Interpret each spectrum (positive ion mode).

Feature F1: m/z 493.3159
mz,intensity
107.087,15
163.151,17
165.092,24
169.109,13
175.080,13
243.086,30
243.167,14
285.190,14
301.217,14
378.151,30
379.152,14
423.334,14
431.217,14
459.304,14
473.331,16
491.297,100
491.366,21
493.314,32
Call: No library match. Formula: undetermined. Fragments with one fitting formula: 107.087 C8H11+. Retention time: 6.1 min.

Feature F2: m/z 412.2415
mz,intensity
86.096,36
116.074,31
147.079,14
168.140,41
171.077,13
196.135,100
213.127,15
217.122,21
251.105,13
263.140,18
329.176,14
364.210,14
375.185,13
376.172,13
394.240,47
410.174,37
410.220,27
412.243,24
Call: Best ion formula, uncertain: C20H34N3O6+. This scan alone may not settle the call. Retention time: 3.4 min.
Peaks: 412.243: precursor; 394.240: C20H32N3O5+ loss of H2O; 263.140: C14H19N2O3+ loss of C6H15NO3; 251.105: C12H15N2O4+ loss of C8H19NO2; 217.122: C14H17O2+ loss of C6H17N3O4; 196.135: C11H18NO2+; 171.077: C7H11N2O3+; 168.140: C10H18NO+; 86.096: C5H12N+

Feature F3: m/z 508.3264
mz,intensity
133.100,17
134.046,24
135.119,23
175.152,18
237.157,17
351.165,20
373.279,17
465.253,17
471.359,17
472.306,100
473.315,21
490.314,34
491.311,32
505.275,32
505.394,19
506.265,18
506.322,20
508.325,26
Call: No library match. Formula: undetermined. Neutral losses: 2 H2O to 472.306. Fragments with one fitting formula: 135.119 C10H15+. Retention time: 5.7 min.

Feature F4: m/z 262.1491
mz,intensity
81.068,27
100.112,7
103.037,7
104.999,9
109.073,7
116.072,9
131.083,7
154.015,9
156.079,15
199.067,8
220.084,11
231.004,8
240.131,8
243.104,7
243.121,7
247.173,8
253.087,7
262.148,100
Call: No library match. Formula: undetermined. Fragments with one fitting formula: 116.072 C5H10NO2+, 100.112 C6H14N+. Retention time: 3.5 min.

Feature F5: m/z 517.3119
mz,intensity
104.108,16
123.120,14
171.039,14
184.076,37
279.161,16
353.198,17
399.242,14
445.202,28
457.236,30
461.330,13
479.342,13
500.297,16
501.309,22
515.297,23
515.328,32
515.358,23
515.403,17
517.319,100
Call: Best ion formula, uncertain: C24H48NNaO7P+. The selected precursor is its M+1 isotope peak. Retention time: 7.0 min.

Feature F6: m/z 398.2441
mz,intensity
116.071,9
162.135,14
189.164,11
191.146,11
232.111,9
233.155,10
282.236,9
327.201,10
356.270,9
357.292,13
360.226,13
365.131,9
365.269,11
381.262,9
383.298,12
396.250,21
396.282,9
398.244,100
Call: The ion is C21H33N3NaO3+. This ion alone may not settle the call. Retention time: 6.1 min.

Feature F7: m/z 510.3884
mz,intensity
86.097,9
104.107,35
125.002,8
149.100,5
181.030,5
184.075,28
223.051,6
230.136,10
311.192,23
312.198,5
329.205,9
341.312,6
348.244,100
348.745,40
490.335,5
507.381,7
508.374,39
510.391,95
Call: Tentatively the lipid LPC O-18:0 (C26H56NO6P, [M+H]+). Retention time: 8.8 min.
Peaks: 510.391: precursor; 184.075: C5H15NO4P+; 104.107: C5H14NO+; 86.097: C5H12N+

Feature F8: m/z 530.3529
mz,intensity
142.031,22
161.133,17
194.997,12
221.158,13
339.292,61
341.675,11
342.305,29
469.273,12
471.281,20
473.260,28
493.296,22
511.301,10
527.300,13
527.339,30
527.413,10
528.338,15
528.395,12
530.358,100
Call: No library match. Formula: undetermined. Neutral losses: C3H9N to 471.281. Retention time: 8.1 min.

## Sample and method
Organism: Mus musculus
Instrument: maXis
Study design: Fecal metabolomics of mice on high-fat or normal chow diet across NAFLD, NASH and HCC models, including knockouts of immune genes (Iga, Cd8a, Rag1) and antibiotic treatment. The design compares immune-deficient mice with wild-type controls and diets.
Method: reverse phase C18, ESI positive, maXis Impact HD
Strain: C57Bl/6
Material: feces
Time: 11 months
Treatment: high-fat diet
Health: NASH, HCC, CD8KO
Antibiotics: none
Genotype: Cd8a knockout
Extract: ethanol-water (9:1)
Title: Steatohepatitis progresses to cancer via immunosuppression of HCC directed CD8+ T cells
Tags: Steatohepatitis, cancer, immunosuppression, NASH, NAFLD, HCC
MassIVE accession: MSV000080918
